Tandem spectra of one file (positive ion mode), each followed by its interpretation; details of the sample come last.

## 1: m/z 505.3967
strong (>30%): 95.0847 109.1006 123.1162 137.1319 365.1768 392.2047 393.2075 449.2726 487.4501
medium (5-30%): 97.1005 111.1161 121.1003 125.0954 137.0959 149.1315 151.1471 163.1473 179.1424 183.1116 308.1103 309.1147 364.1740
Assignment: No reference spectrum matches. No formula scored well. Fragments with one fitting formula: 163.1473 C12H19+, 151.1471 C11H19+, 149.1315 C11H17+, 137.1319 C10H17+, 137.0959 C9H13O+, 123.1162 C9H15+, 121.1003 C9H13+, 111.1161 C8H15+, 109.1006 C8H13+, 97.1005 C7H13+, 95.0847 C7H11+. Retention 2576 s.

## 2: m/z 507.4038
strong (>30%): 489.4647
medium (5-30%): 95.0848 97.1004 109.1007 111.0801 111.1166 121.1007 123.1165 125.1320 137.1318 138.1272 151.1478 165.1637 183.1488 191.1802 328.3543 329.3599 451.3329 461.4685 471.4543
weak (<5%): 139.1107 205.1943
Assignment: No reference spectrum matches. No formula scored well. Fragments with one fitting formula: 165.1637 C12H21+, 151.1478 C11H19+, 138.1272 C9H16N+, 137.1318 C10H17+, 125.1320 C9H17+, 123.1165 C9H15+, 121.1007 C9H13+, 111.1166 C8H15+, 111.0801 C7H11O+, 109.1007 C8H13+, 97.1004 C7H13+, 95.0848 C7H11+. Retention 2655 s.

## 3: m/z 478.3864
strong (>30%): 102.1270 [C6H16N+] 109.1005 [C8H13+] 242.2831 [C16H36N+] 404.3499 [C26H46NO2+ loss of C3H6O2] 432.4179 460.4141
medium (5-30%): 95.0849 [C7H11+] 96.0734 97.1002 [C7H13+] 103.1304 123.1163 [C9H15+] 137.0961 [C9H13O+] 137.1314 [C10H17+] 149.0232 [C8H5O3+] 151.1477 [C11H19+] 155.1070 [C9H15O2+] 167.9930 195.1378 [C12H19O2+] 207.1833 250.1774 330.0010 422.3660
Assignment: Best ion formula, uncertain: C29H52NO4+. Retention 2567 s.

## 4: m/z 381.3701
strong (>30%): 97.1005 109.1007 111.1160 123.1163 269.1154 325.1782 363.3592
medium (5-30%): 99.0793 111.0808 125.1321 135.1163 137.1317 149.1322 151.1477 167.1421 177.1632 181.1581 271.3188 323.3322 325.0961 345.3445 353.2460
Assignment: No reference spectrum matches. No formula scored well. Mass differences fit H2O to 363.3592. Fragments with one fitting formula: 151.1477 C11H19+, 149.1322 C11H17+, 137.1317 C10H17+, 135.1163 C10H15+, 125.1321 C9H17+, 123.1163 C9H15+, 111.1160 C8H15+, 109.1007 C8H13+, 97.1005 C7H13+. Retention 2591 s.

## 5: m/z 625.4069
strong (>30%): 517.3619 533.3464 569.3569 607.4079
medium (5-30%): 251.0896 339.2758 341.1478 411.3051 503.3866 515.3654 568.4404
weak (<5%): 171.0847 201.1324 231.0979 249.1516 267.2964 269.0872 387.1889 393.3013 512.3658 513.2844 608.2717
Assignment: Composition C38H57O7+; not identified further. Another ion of the same compound would help confirm this. Some main peaks are unassigned, so the spectrum may be mixed. Retention 2687 s.

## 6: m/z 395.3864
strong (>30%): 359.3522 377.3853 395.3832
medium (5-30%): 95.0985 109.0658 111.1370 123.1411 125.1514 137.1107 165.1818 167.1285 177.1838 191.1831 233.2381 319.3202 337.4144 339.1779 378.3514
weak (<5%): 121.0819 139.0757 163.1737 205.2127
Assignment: Composition C26H51O2+; not identified further. This scan alone may not settle the call. Some main peaks are unassigned, so the spectrum may be mixed. Retention 2569 s.

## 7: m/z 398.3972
strong (>30%): 146.0807 380.3872 [C25H50NO+ loss of H2O] 398.3973 [C25H52NO2+ (precursor)]
medium (5-30%): 343.0714 356.3497 [C22H46NO2+ loss of C3H6] 368.3868 [C24H50NO+ loss of CH2O]
weak (<5%): 97.1005 [C7H13+] 109.1000 111.1160 [C8H15+] 212.2199 221.1837 285.2992 286.3375 310.3091 352.3495 366.3356 383.2265
Assignment: Best ion formula, uncertain: C25H52NO2+. Retention 2577 s.

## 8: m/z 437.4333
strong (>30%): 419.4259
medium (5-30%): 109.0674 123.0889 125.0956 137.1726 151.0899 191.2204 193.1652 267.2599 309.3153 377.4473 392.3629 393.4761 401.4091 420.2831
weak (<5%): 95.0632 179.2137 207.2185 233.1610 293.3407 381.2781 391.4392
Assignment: Composition C29H57O2+; not identified further. This scan alone may not settle the call. Retention 2645 s.

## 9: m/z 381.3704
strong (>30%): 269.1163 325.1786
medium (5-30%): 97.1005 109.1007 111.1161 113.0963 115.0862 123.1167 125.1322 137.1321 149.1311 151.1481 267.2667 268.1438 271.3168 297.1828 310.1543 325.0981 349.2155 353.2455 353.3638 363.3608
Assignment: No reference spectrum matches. No formula scored well. Mass differences fit H2O to 363.3608. Fragments with one fitting formula: 151.1481 C11H19+, 137.1321 C10H17+, 125.1322 C9H17+, 123.1167 C9H15+, 115.0862 C5H11N2O+, 113.0963 C7H13O+, 111.1161 C8H15+, 109.1007 C8H13+, 97.1005 C7H13+. Retention 2659 s.

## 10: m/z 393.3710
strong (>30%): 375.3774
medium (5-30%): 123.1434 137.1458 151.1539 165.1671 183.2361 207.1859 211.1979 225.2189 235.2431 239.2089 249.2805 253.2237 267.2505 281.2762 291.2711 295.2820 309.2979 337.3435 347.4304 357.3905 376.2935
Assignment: Composition C26H49O2+; not identified further. This scan alone may not settle the call. Some main peaks are unassigned, so the spectrum may be mixed. Retention 2683 s.

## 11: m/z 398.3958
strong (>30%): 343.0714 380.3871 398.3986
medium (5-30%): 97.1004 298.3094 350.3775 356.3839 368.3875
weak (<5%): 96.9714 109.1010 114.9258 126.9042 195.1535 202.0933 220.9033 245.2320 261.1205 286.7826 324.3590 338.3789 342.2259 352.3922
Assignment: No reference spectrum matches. No formula scored well. Mass differences fit H2O to 380.3871. Fragments with one fitting formula: 97.1004 C7H13+. Retention 2645 s.

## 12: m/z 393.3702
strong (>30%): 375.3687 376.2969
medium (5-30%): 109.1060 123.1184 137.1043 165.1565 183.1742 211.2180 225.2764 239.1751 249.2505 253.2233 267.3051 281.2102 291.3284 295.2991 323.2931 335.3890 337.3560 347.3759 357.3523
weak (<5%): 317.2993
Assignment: Best ion formula, uncertain: C26H49O2+. This scan alone may not settle the call. Some main peaks are unassigned, so the spectrum may be mixed. Retention 2560 s.

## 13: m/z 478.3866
strong (>30%): 102.1273 [C6H16N+] 109.1008 [C8H13+] 140.1432 [C9H18N+] 242.2833 [C16H36N+] 404.3507 [C26H46NO2+ loss of C3H6O2] 432.4185 460.4147
medium (5-30%): 95.0847 [C7H11+] 97.0645 [C6H9O+] 97.1011 [C7H13+] 103.1305 111.1161 [C8H15+] 123.1164 [C9H15+] 137.0945 151.1467 [C11H19+] 165.1636 [C12H21+] 167.9921 195.1373 [C12H19O2+] 288.2280 306.7286 470.2292
Assignment: Best ion formula, uncertain: C29H52NO4+. Retention 2646 s.

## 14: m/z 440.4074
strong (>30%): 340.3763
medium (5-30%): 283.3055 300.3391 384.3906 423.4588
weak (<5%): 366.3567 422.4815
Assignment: Composition C27H54NO3+; not identified further. This scan alone may not settle the call. Retention 2630 s.

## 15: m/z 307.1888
strong (>30%): 149.0229 [C8H5O3+] 251.0461
weak (<5%): 95.0851 97.1010 107.0852 109.1005 [C8H13+] 111.1161 113.8979 121.1012 123.1161 124.0764 137.1324 165.2042 179.1062 240.1436 279.7111 289.2892 307.1850
Assignment: C18H27O4+; most likely C18H26O4 as [M+H]+. No structure assigned. Retention 2656 s.
Possible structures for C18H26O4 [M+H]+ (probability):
  Dipentyl phthalate, CCCCCOC(=O)c1ccccc1C(=O)OCCCCC 0.30
  Diisopentyl phthalate, CC(C)CCOC(=O)c1ccccc1C(=O)OCCC(C)C 0.04
  1-O-butyl 2-O-hexyl benzene-1,2-dicarboxylate, CCCCCCOC(=O)c1ccccc1C(=O)OCCCC 0.03
  none of these 0.63

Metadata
Organism or sample type: Homo sapiens
Mass spectrometer: LTQ Orbitrap Velos
Sample: time: 48 h; method: lipidomics, positive mode, HSS T3 column, LTQ Orbitrap Velos; treatment: mock infection; extract: MPLEx chloroform phase (lipids); material: primary human microvascular endothelial cells
Data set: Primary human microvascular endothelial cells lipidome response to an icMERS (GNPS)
